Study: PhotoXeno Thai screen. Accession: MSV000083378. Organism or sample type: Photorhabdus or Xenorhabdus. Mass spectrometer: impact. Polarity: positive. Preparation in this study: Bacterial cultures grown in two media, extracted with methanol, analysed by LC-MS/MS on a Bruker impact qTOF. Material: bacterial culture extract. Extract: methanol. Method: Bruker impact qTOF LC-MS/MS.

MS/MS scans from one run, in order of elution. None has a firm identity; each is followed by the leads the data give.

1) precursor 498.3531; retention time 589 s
strong (>30%): 128.106 [C7H14NO+] 156.102 203.139 [C9H19N2O3+] 270.242 [C16H32NO2+] 298.238 470.357 [C25H48N3O5+ (CO lost)]
medium (5-30%): 100.111 [C6H14N+] 238.216 [C15H28NO+] 266.209 [C16H28NO2+] 357.273 [C19H37N2O4+ (C7H11NO2 lost)]
Annotation: Ion C26H48N3O6+, likely [M+H]+ of C26H47N3O6; structure open. Class: Peptidomimetics. This scan alone may not settle the call.

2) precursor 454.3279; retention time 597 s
strong (>30%): 139.111 [C9H15O+] 154.159 [C10H20N+] 158.117 [C8H16NO2+] 224.201 225.197 242.211 [C14H28NO2+] 252.196 [C15H26NO2+] 313.249 [C22H33O+ (C2H11N3O4 lost)] 426.332 [C23H44N3O4+ (CO lost)]
medium (5-30%): 203.139 [C9H19N2O3+]
Annotation: Ion C24H44N3O5+, likely [M+H]+ of C24H43N3O5; structure open. Class: Peptidomimetics.

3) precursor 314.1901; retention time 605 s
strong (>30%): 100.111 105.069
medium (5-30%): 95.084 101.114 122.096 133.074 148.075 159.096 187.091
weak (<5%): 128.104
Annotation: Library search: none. No formula scored well. Small ions: 122.096 C8H12N+, 105.069 C8H9+, 100.111 C6H14N+.

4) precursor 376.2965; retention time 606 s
strong (>30%): 100.112 [C6H14N+] 128.106 [C7H14NO+]
medium (5-30%): 105.070 [C8H9+] 156.103 157.104 158.065 172.977 249.198 358.176 373.221
Annotation: Ion formula probably C22H38N3O2+.

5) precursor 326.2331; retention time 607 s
strong (>30%): 95.084 [C7H11+] 99.006 [C4H3O3+] 109.100 [C8H13+] 116.033 [C4H6NO3+] 228.232 [C14H30NO+ (C4H2O3 lost)]
medium (5-30%): 97.101 [C7H13+] 98.021 102.091 [C5H12NO+] 105.069 [C8H9+] 161.133
Annotation: Ion C18H32NO4+, likely [M+H]+ of C18H31NO4; structure open.
Possible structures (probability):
CCCCCCCCCCCCCC(=O)NC(=O)C=CC(=O)O as [M+H]+ (in silico), p=8%
N-Myristoyl Aspartic acid, CCCCCCCCCCCCCC(=O)NC(CC(=O)O)C(=O)O as [M+H-H2O]+, p=3%
something else, p=89%

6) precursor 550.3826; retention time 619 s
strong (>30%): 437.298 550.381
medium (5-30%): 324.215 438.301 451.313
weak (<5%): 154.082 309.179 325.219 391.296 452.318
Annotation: Ion formula probably C28H53N3NaO6+. Another ion of the same compound would help confirm this.

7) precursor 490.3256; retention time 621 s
strong (>30%): 490.325 [C25H45N3NaO5+ precursor]
medium (5-30%): 405.271 406.274
weak (<5%): 100.110 154.083 [C6H13NNaO2+] 292.188 359.268 [C22H35N2O2+ (C3H10NNaO3 lost)] 360.267 391.253 [C20H36N2NaO4+ (C5H9NO lost)] 419.290 [C24H39N2O4+ (CH6NNaO lost)]
Annotation: Ion C25H45N3NaO5+, likely [M+Na]+ of C25H45N3O5; structure open. This scan alone may not settle the call.

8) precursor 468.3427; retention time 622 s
strong (>30%): 139.112 [C9H15O+] 154.159 [C10H20N+] 224.201 [C14H26NO+] 238.218 270.204 [C15H28NO3+ (C10H18N2O2 lost)] 327.264 440.348 [C24H46N3O4+ (CO lost)]
medium (5-30%): 217.154 [C10H21N2O3+] 242.214 285.217 [C15H29N2O3+ (C10H17NO2 lost)]
Annotation: Likely Xefoampeptide D, CCCCC1CC(=O)NC(CC(C)C)C(=O)NC(CC(C)C)C(=O)NC(C(C)(C)C)C(=O)O1 or a close isomer (C25H45N3O5, [M+H]+). Class: Peptidomimetics. This scan alone may not settle the call.
Possible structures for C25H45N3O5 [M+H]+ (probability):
Xefoampeptide D, CCCCC1CC(=O)NC(CC(C)C)C(=O)NC(CC(C)C)C(=O)NC(C(C)(C)C)C(=O)O1, p=79%
something else, p=21%

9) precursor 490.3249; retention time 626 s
strong (>30%): 490.325 [C25H45N3NaO5+ precursor]
medium (5-30%): 306.204 373.282 419.288
weak (<5%): 154.084 [C6H13NNaO2+] 288.193 307.206 374.286 420.292 421.293
Annotation: Ion C25H45N3NaO5+, likely [M+Na]+ of C25H45N3O5; structure open.

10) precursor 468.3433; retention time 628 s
strong (>30%): 153.127 [C10H17O+] 154.158 [C10H20N+] 158.118 [C8H16NO2+] 203.139 [C12H17N3+•] 238.216 [C15H28NO+] 256.227 [C15H30NO2+] 266.211 [C16H28NO2+] 271.202 [C14H27N2O3+ (C11H19NO2 lost)] 327.264 440.348 [C24H46N3O4+ (CO lost)]
Annotation: Tentatively Xefoampeptide D, CCCCCC1CC(=O)NC(CC(C)C)C(=O)NC(CC(C)C)C(=O)NC(C(C)C)C(=O)O1 or a related isomer (C25H45N3O5, [M+H]+). Class: Peptidomimetics.
Possible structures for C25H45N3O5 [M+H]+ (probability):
Xefoampeptide D, CCCCC1CC(=O)NC(CC(C)C)C(=O)NC(CC(C)C)C(=O)NC(C(C)(C)C)C(=O)O1, p=13%
CCCCCCCC1CC(=O)NC(CC(C)C)C(=O)NC(CC(C)C)C(=O)NC(C)C(=O)O1 (in silico), p=9%
something else, p=78%

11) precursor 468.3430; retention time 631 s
strong (>30%): 153.127 [C10H17O+] 154.159 [C10H20N+] 158.118 203.139 [C9H19N2O3+] 238.217 [C15H28NO+] 266.211 [C16H28NO2+] 327.264 440.348 [C24H46N3O4+ (CO lost)]
medium (5-30%): 256.227 [C15H30NO2+] 271.202 [C14H27N2O3+ (C11H19NO2 lost)]
Annotation: Tentatively Xefoampeptide D, CCCCCC1CC(=O)NC(CC(C)C)C(=O)NC(CC(C)C)C(=O)NC(C(C)C)C(=O)O1 or a related isomer (C25H45N3O5, [M+H]+). Class: Peptidomimetics.
Possible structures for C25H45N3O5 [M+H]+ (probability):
Xefoampeptide D, CCCCC1CC(=O)NC(CC(C)C)C(=O)NC(CC(C)C)C(=O)NC(C(C)(C)C)C(=O)O1, p=13%
CCCCCCCC1CC(=O)NC(CC(C)C)C(=O)NC(CC(C)C)C(=O)NC(C)C(=O)O1 (in silico), p=9%
something else, p=78%

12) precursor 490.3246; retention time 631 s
strong (>30%): 490.325 [C25H45N3NaO5+ precursor]
medium (5-30%): 419.288
weak (<5%): 154.083 [C6H13NNaO2+] 306.203 307.208 373.282 374.284 420.291 421.294
Annotation: Ion C25H45N3NaO5+, likely [M+Na]+ of C25H45N3O5; structure open.

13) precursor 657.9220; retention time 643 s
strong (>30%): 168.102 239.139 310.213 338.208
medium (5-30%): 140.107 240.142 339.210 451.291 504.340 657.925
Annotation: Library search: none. No formula scored well. Small ions: 168.102 C9H14NO2+, 140.107 C8H14NO+.

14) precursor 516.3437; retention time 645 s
strong (>30%): 419.288 [C24H39N2O4+ (C5H7NO lost)]
medium (5-30%): 104.052 120.080 [C8H10N+] 124.111 [C8H14N+] 153.127 [C10H17O+] 170.154 [C10H20NO+] 223.181 302.180 306.205 [C18H28NO3+] 438.331
Annotation: Ion C29H46N3O5+, likely [M+H]+ of C29H45N3O5; structure open. This scan alone may not settle the call.

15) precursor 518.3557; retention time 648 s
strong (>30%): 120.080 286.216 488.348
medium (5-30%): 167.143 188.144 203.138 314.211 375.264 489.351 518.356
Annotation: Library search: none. No formula scored well. Small ions: 167.143 C11H19O+, 120.080 C8H10N+. Often a marker: 120.080 (phenylalanine immonium); isomers are possible.

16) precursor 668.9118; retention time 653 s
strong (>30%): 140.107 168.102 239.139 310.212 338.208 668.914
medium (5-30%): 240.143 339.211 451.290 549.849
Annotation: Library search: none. No formula scored well. Small ions: 168.102 C9H14NO2+, 140.107 C8H14NO+.

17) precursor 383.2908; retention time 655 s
strong (>30%): 133.060 [C4H9N2O3+]
medium (5-30%): 95.085 [C7H11+] 97.100 [C7H13+] 109.101 [C8H13+] 116.034 [C4H6NO3+] 121.101 [C9H13+] 134.064 251.236 [C17H31O+ (C4H8N2O3 lost)]
weak (<5%): 123.115 [C9H15+] 135.116 [C10H15+]
Annotation: A weak lead: FA 17:1 amide of asparagine, C21H38N2O4, [M+H]+.

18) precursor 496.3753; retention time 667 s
strong (>30%): 154.159 [C10H20N+] 224.201 238.216 [C15H28NO+] 242.212 252.196 256.227 [C15H30NO2+] 266.211 [C16H28NO2+] 270.206 [C15H28NO3+] 355.296 468.381
Annotation: Ion formula C27H50N3O5+; adduct and structure open. Class: Peptidomimetics.

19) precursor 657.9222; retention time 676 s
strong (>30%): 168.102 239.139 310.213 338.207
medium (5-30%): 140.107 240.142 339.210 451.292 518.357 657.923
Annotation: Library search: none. No formula scored well. Small ions: 168.102 C9H14NO2+, 140.107 C8H14NO+.

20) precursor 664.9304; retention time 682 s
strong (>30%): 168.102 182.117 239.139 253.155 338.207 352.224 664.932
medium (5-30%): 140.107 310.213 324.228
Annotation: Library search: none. No formula scored well. Small ions: 140.107 C8H14NO+.

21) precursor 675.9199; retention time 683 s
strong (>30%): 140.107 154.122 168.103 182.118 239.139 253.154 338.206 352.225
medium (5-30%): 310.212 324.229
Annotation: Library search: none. No formula scored well. Small ions: 154.122 C9H16NO+, 140.107 C8H14NO+.

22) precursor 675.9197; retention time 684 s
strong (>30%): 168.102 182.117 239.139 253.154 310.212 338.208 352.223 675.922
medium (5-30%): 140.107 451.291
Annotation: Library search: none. No formula scored well. Small ions: 140.107 C8H14NO+.

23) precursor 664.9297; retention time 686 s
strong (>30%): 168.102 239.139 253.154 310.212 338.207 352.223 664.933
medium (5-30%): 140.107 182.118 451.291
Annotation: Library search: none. No formula scored well. Small ions: 140.107 C8H14NO+.

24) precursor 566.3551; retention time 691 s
strong (>30%): 566.355 [C31H49N3NaO5+ precursor]
medium (5-30%): 354.204 467.288 468.289
weak (<5%): 154.083 [C6H13NNaO2+] 336.193 355.208 421.281 453.272 564.345
Annotation: Ion C31H49N3NaO5+, likely [M+Na]+ of C31H49N3O5; structure open. Class: Peptidomimetics. Another ion of the same compound would help confirm this.

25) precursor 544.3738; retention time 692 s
strong (>30%): 120.080 [C8H10N+] 286.216 [C19H28NO+] 332.222 [C20H30NO3+] 516.378 [C30H50N3O4+ (CO lost)]
medium (5-30%): 185.165 188.144 231.171 304.227 [C19H30NO2+] 314.213 333.223
Annotation: Ion C31H50N3O5+, likely [M+H]+ of C31H49N3O5; structure open. Class: Peptidomimetics. This scan alone may not settle the call.

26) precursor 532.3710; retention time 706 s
strong (>30%): 532.371 [C28H51N3NaO5+ precursor]
medium (5-30%): 419.287
weak (<5%): 154.083 [C6H13NNaO2+] 306.203 320.219 373.282 420.291 421.293 433.303 434.307
Annotation: Ion formula probably C28H51N3NaO5+.

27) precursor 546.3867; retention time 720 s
strong (>30%): 546.387 [C29H53N3NaO5+ precursor]
medium (5-30%): 320.220 433.303 434.307
weak (<5%): 154.083 [C6H13NNaO2+] 321.223 387.298 388.303 432.319 435.309
Annotation: Ion formula probably C29H53N3NaO5+. Class: Carboxylic acids and derivatives.

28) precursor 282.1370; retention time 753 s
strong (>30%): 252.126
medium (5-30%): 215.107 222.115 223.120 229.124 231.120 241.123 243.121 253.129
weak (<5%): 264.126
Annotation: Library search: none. Ranked ion formulas (unconfirmed): C14H21ClN3O+, score 0.39; C11H24NO5S+, score 0.12. Losses from the precursor: CH2O to 252.126, C2H4O2 to 222.115.

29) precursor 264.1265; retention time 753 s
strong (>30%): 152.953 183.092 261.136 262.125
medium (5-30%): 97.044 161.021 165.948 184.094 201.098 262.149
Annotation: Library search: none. No formula scored well.

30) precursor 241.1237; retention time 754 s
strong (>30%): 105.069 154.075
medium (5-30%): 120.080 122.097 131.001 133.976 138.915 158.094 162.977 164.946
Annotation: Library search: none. No formula scored well. Small ions: 105.069 C8H9+.

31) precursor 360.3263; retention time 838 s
strong (>30%): 105.069 [C8H9+] 122.096 [C8H12N+]
medium (5-30%): 106.072 360.326 [C24H42NO+ precursor]
weak (<5%): 95.084 103.053
Annotation: Likely C16 0 N-Acyl 2-phenylethylamine, CCCCCCCCCCCCCCCC(=O)NCCc1ccccc1 or a close isomer (C24H41NO, [M+H]+). Class: Fatty Acyls.
Possible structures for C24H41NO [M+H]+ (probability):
C16 0 N-Acyl 2-phenylethylamine, CCCCCCCCCCCCCCCC(=O)NCCc1ccccc1, p=80%
something else, p=20%

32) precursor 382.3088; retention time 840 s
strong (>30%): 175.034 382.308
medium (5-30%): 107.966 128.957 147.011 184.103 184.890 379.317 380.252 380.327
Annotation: Ion formula C24H41NNaO+; adduct and structure open. Another ion of the same compound would help confirm this.

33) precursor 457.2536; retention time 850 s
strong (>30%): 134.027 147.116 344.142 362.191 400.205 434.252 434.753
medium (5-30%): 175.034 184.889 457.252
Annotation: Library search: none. No formula scored well. Small ions: 147.116 C11H15+.

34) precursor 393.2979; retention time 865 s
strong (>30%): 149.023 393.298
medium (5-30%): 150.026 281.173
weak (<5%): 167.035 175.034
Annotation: Ion C22H42NaO4+, likely [M+Na]+ of C22H42O4; structure open.
